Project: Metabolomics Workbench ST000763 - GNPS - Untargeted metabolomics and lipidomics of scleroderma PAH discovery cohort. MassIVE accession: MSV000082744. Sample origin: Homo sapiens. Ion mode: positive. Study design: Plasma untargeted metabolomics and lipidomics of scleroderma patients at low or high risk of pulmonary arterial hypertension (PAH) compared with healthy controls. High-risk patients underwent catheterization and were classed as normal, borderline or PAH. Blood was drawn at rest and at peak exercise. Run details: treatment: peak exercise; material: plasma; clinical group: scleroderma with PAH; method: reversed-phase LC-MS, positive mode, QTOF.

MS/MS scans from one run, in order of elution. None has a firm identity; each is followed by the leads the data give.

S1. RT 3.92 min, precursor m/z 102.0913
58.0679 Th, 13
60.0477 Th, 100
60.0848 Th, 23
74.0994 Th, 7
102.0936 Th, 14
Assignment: Ion formula probably C5H12NO+.

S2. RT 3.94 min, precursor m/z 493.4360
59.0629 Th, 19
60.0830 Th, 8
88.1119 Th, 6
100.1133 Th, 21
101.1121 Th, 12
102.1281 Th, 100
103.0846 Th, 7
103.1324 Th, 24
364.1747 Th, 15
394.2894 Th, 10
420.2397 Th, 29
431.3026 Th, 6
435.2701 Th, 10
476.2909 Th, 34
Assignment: By mass alone: 102.1281 C6H16N+, 88.1119 C5H14N+. Formula: undetermined. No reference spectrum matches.

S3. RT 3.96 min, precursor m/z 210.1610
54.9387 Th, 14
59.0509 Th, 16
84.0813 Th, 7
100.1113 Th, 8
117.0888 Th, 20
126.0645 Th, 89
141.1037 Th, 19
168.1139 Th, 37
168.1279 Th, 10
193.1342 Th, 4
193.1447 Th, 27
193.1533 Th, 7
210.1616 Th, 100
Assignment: Likely formula C11H19N3O ([M+H]+, ion C11H20N3O+).

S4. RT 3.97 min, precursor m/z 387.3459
59.0608 Th, 7
85.0656 Th, 27 [C5H9O+]
100.1063 Th, 7
135.1204 Th, 8
156.0703 Th, 12
173.1269 Th, 50
267.2736 Th, 7
285.2758 Th, 9
327.0632 Th, 7
327.0773 Th, 26
327.1003 Th, 29
369.3035 Th, 10
369.3360 Th, 100 [C23H45O3+ (H2O lost)]
387.3465 Th, 41 [precursor]
Assignment: Likely formula C23H46O4 ([M+H]+, ion C23H47O4+). This scan alone may not settle the call. Estimated probability 0.86.

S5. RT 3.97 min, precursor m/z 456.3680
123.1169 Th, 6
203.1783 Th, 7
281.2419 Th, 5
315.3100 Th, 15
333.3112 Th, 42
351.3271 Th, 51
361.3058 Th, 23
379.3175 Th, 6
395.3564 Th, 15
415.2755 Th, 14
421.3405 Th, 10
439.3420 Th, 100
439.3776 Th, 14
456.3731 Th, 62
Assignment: Precursor loses NH3 to 439.3420. By mass alone: 123.1169 C9H15+. Formula: undetermined. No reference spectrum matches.

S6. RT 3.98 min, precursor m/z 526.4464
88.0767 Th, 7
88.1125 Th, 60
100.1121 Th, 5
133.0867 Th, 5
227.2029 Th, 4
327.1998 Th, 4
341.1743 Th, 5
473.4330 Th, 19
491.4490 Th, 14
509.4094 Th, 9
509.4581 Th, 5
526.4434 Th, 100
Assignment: By mass alone: 133.0867 C6H13O3+, 100.1121 C6H14N+, 88.1125 C5H14N+. Formula: undetermined. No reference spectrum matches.

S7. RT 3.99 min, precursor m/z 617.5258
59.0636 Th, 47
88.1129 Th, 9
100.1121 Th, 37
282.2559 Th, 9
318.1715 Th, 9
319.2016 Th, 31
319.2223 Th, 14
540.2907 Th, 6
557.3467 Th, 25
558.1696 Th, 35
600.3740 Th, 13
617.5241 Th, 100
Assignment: The ion is C38H69N2O4+. Another ion of the same compound would help confirm this.

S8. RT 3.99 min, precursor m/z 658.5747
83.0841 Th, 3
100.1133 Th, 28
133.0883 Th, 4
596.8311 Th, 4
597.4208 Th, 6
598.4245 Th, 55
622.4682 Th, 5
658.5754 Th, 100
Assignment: Ion formula probably C42H76NO4+. This scan alone may not settle the call.

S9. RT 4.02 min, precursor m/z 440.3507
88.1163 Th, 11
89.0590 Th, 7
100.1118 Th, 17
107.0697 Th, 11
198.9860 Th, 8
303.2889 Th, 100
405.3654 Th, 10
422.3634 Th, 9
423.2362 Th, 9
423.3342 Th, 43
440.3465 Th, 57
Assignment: By mass alone: 107.0697 C4H11O3+, 100.1118 C6H14N+, 89.0590 C4H9O2+. Formula: undetermined. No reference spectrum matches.

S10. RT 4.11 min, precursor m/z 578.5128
100.1124 Th, 5
391.3193 Th, 5 [C25H43O3+ (C11H25NO lost)]
419.3513 Th, 16 [C27H47O3+ (C9H21NO lost)]
449.3635 Th, 4 [C28H49O4+ (C8H19N lost)]
461.3618 Th, 12
479.3714 Th, 85
525.4688 Th, 8 [C36H61O2+ (2 H2O + NH3 lost)]
543.4764 Th, 25 [C36H63O3+ (H2O + NH3 lost)]
561.4867 Th, 100 [C36H65O4+ (NH3 lost)]
Assignment: Likely formula C36H64O4 ([M+NH4]+, ion C36H68NO4+). This scan alone may not settle the call. Estimated probability 0.79.
Structure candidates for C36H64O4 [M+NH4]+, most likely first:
  CCCCCCC1C=CC(CCCCCCCC(=O)O)C(C=CCCCCCCCC(=O)O)C1CCCCCC: 0.24
  CCCCCC=CCC1C(CCCCCC)C=CC(CCCCCCCC(=O)O)C1CCCCCCCC(=O)O: 0.10
  CCCCCC1C=CC(CCCCCCCCC(=O)O)C(C=CCCCCCCCCC(=O)O)C1CCCCC: 0.06
  other: 0.60

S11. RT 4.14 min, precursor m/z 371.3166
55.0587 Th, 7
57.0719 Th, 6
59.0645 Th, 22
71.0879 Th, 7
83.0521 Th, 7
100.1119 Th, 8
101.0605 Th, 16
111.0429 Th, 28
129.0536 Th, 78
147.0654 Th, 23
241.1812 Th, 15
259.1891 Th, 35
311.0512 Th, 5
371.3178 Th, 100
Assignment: The ion is C22H43O4+. This scan alone may not settle the call.

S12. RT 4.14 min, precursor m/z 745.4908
163.1112 Th, 5 [C11H15O+]
219.1738 Th, 100 [C15H23O+]
728.4622 Th, 16 [C44H62N3O6+ (NH3 lost)]
745.4878 Th, 95 [precursor]
Assignment: [M+NH4]+ of C44H61N3O6; best candidate, uncertain: CC(C)(C)c1cc(Cn2c(=O)n(Cc3cc(C(C)(C)C)c(O)c(C(C)(C)C)c3)c(=O)n(Cc3cc(C(C)(C)C)c(O)c(C(C)(C)C)c3)c2=O)ccc1O. Likely class: Benzene and substituted derivatives. Estimated probability 0.67.
Structure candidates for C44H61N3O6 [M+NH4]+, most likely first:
  CC(C)(C)c1cc(Cn2c(=O)n(Cc3cc(C(C)(C)C)c(O)c(C(C)(C)C)c3)c(=O)n(Cc3cc(C(C)(C)C)c(O)c(C(C)(C)C)c3)c2=O)ccc1O: 0.67
  other: 0.33

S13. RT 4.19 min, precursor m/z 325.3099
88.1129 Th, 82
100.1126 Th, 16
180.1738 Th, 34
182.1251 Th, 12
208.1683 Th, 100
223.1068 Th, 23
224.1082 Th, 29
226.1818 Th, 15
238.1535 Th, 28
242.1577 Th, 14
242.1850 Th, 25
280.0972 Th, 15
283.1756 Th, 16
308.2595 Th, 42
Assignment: Ion formula probably C21H41O2+. This scan alone may not settle the call.

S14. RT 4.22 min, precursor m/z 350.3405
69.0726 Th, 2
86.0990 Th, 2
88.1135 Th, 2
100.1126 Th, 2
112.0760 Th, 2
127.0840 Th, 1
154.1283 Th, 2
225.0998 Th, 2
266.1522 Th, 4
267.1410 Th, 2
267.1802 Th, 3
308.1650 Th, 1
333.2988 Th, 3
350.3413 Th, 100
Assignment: Ion formula probably C23H44NO+. The call may need more than this one scan.

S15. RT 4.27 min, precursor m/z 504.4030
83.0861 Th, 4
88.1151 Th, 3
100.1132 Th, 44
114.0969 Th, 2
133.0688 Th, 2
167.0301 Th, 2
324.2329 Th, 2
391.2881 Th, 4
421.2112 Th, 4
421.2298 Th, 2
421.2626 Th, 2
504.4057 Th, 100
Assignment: Ion formula probably C31H54NO4+. This scan alone may not settle the call.
